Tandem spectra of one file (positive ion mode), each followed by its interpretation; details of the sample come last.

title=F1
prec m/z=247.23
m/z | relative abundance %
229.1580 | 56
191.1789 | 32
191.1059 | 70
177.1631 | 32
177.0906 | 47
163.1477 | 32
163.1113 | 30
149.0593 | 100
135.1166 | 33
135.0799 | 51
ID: No annotation. Retention 15.3 min.

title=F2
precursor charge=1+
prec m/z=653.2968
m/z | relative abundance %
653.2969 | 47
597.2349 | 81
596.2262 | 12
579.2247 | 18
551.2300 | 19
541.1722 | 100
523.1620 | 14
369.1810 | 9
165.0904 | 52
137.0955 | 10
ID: No confident match or formula. Retention 16.0 min.

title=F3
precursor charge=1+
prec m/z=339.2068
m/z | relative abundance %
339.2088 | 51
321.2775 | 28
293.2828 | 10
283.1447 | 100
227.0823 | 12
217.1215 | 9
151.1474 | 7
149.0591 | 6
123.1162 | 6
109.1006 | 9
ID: Fragments with one fitting formula: 151.1474 C11H19+, 123.1162 C9H15+, 109.1006 C8H13+. Retention 16.2 min.

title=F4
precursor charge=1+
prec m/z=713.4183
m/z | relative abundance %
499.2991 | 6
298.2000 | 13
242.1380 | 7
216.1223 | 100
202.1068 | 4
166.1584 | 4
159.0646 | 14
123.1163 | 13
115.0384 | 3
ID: Fragments with one fitting formula: 123.1163 C9H15+. Retention 15.0 min.

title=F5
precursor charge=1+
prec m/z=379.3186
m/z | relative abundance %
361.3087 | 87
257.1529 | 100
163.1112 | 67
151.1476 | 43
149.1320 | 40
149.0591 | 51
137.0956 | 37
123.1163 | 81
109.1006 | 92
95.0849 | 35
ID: Fragments with one fitting formula: 163.1112 C11H15O+, 151.1476 C11H19+, 149.1320 C11H17+, 123.1163 C9H15+, 109.1006 C8H13+, 95.0849 C7H11+. Retention 14.7 min.

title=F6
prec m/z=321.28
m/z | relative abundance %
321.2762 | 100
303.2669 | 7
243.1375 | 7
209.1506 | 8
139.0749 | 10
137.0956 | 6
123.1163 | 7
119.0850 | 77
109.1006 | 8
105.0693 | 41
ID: Fragments with one fitting formula: 123.1163 C9H15+, 119.0850 C9H11+, 109.1006 C8H13+, 105.0693 C8H9+. Retention 13.2 min.

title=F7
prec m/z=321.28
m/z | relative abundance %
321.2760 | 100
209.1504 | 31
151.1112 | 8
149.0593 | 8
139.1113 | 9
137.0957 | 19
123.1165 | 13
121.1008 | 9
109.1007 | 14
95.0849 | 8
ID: Fragments with one fitting formula: 139.1113 C9H15O+, 137.0957 C9H13O+, 123.1165 C9H15+, 121.1008 C9H13+, 109.1007 C8H13+, 95.0849 C7H11+. Retention 14.4 min.

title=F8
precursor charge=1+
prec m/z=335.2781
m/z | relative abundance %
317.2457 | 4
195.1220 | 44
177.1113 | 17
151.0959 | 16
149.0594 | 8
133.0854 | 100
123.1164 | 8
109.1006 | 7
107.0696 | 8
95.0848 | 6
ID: Fragments with one fitting formula: 123.1164 C9H15+, 109.1006 C8H13+, 107.0696 C4H11O3+, 95.0848 C7H11+. Retention 14.6 min.

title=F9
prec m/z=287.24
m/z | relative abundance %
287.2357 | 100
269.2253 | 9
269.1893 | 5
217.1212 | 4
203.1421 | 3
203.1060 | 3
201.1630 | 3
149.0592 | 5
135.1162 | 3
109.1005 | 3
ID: Unassigned. Retention 15.9 min.

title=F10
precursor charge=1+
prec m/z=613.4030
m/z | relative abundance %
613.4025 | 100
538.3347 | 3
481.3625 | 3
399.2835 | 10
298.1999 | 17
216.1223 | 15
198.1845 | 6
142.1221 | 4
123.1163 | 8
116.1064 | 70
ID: Fragments with one fitting formula: 142.1221 C8H16NO+, 123.1163 C9H15+. Retention 16.1 min.

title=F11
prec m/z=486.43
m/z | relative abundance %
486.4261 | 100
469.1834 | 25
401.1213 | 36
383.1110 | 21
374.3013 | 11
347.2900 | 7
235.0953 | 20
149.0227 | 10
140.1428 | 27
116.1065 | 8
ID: Fragments with one fitting formula: 140.1428 C9H18N+. Retention 12.7 min.

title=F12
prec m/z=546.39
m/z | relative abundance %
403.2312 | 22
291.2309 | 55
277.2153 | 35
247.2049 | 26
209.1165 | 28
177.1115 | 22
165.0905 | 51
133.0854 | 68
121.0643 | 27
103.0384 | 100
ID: Fragments with one fitting formula: 133.0854 C6H13O3+, 103.0384 C4H7O3+. Commonly read as 133.0854 (polyethylene glycol unit), though other structures fit. Retention 14.2 min.

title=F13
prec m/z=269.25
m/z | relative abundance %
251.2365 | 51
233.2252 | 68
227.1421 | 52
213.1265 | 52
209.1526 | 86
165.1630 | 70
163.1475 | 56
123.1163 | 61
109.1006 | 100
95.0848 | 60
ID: No confident match or formula. Retention 15.8 min.

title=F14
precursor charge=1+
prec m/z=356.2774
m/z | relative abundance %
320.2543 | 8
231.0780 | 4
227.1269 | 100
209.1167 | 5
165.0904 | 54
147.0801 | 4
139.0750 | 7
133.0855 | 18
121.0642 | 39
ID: Fragments with one fitting formula: 133.0855 C6H13O3+. Commonly read as 133.0855 (polyethylene glycol unit), though other structures fit. Retention 13.8 min.

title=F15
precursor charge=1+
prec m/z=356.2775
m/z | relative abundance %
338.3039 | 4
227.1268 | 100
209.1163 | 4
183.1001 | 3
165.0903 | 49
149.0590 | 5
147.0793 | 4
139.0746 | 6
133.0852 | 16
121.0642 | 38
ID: No annotation. Retention 12.8 min.

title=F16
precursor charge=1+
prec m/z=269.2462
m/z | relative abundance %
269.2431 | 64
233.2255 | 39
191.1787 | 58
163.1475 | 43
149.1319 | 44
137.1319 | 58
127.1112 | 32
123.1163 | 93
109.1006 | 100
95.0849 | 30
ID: Fragments with one fitting formula: 137.1319 C10H17+, 123.1163 C9H15+, 109.1006 C8H13+, 95.0849 C7H11+. Retention 13.2 min.

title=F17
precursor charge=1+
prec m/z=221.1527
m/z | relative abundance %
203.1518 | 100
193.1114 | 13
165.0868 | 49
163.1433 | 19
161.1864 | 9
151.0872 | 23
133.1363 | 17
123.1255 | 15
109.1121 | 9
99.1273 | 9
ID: Unassigned. Retention 12.9 min.

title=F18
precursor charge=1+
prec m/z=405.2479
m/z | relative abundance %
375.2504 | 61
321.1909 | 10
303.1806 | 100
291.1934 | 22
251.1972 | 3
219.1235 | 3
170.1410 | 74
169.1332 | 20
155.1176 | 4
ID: Fragments with one fitting formula: 169.1332 C9H17N2O+. Retention 14.6 min.

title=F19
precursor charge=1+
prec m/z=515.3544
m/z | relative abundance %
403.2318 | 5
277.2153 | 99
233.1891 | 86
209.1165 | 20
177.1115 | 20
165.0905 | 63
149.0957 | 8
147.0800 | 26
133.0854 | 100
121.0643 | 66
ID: Fragments with one fitting formula: 149.0957 C10H13O+. Retention 13.8 min.

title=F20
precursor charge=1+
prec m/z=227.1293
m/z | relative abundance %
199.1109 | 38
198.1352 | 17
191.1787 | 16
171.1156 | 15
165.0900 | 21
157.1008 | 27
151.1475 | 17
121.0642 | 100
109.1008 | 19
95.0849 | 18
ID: Fragments with one fitting formula: 171.1156 C13H15+, 157.1008 C12H13+, 151.1475 C11H19+, 109.1008 C8H13+, 95.0849 C7H11+. Retention 14.5 min.

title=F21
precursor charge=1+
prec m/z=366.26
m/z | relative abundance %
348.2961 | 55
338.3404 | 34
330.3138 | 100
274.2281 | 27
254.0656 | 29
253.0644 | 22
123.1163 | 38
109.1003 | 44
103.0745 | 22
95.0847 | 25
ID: Fragments with one fitting formula: 123.1163 C9H15+, 109.1003 C8H13+, 95.0847 C7H11+. Retention 16.4 min.

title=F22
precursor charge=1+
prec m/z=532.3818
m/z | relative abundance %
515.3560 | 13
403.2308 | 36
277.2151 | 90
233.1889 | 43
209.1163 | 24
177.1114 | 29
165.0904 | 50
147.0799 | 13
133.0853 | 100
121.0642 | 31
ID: Unknown. Retention 12.8 min.

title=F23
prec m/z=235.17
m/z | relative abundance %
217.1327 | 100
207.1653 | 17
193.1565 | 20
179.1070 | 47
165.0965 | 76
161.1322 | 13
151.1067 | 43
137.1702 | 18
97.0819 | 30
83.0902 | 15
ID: Fragments with one fitting formula: 161.1322 C12H17+. Retention 14.9 min.

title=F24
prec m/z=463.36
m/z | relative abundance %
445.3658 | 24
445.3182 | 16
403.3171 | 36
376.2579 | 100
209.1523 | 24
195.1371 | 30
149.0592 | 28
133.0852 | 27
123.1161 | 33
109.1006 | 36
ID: Fragments with one fitting formula: 123.1161 C9H15+, 109.1006 C8H13+. Retention 15.7 min.

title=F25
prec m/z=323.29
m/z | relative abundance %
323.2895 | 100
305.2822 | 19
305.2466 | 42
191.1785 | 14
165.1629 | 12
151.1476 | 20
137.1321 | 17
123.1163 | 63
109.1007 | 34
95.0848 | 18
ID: Fragments with one fitting formula: 123.1163 C9H15+, 109.1007 C8H13+, 95.0848 C7H11+. Retention 15.4 min.

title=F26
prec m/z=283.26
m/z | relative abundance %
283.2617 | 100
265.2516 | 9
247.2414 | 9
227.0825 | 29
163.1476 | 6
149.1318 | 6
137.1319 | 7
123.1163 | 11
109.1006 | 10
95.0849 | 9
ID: Unknown. Retention 16.1 min.

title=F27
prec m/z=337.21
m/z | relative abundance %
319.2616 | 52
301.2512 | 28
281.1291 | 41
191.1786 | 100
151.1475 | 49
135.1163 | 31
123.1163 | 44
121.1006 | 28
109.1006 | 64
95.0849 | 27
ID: Fragments with one fitting formula: 151.1475 C11H19+, 135.1163 C10H15+, 123.1163 C9H15+, 121.1006 C9H13+, 109.1006 C8H13+, 95.0849 C7H11+. Retention 14.0 min.

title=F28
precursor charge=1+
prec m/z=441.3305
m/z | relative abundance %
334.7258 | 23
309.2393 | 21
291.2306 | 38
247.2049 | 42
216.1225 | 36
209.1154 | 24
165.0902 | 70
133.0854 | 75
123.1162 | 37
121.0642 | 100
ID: Fragments with one fitting formula: 123.1162 C9H15+. Retention 14.7 min.

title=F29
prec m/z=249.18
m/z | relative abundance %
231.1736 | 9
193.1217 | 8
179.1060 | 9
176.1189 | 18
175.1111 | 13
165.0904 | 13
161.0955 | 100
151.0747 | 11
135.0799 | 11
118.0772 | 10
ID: No confident match or formula. Retention 13.1 min.

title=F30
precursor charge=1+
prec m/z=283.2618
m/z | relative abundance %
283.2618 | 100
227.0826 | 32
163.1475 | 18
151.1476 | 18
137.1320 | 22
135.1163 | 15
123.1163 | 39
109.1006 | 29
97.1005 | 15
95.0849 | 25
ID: Fragments with one fitting formula: 151.1476 C11H19+, 137.1320 C10H17+, 123.1163 C9H15+, 109.1006 C8H13+, 97.1005 C7H13+, 95.0849 C7H11+. Retention 15.1 min.

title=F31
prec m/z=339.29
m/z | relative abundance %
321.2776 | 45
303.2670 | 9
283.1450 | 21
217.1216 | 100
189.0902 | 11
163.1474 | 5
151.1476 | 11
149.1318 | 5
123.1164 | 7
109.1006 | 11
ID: Fragments with one fitting formula: 151.1476 C11H19+, 149.1318 C11H17+, 123.1164 C9H15+, 109.1006 C8H13+. Retention 15.2 min.

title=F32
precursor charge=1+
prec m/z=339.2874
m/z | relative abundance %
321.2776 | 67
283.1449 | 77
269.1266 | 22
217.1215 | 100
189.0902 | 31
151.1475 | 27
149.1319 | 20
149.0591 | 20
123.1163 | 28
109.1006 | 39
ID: Fragments with one fitting formula: 151.1475 C11H19+, 149.1319 C11H17+, 123.1163 C9H15+, 109.1006 C8H13+. Retention 14.1 min.

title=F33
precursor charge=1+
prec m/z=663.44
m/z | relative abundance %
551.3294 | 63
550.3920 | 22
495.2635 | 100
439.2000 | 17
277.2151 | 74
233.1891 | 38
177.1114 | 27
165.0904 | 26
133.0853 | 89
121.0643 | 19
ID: Unknown. Retention 12.5 min.

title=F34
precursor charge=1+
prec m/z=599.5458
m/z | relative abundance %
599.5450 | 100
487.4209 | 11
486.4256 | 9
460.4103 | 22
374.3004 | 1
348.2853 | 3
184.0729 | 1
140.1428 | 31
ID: Fragments with one fitting formula: 140.1428 C9H18N+. Retention 15.1 min.

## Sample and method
Sample origin: Homo sapiens
Instrument: LTQ Orbitrap Velos
Time: 48 h
Extract: MPLEx chloroform phase (lipids)
Method: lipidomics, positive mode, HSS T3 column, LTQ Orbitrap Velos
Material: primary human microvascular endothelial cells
Treatment: mock infection
Title: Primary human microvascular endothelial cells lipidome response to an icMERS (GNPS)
Keywords: omics, lipidomics, MERS-CoV
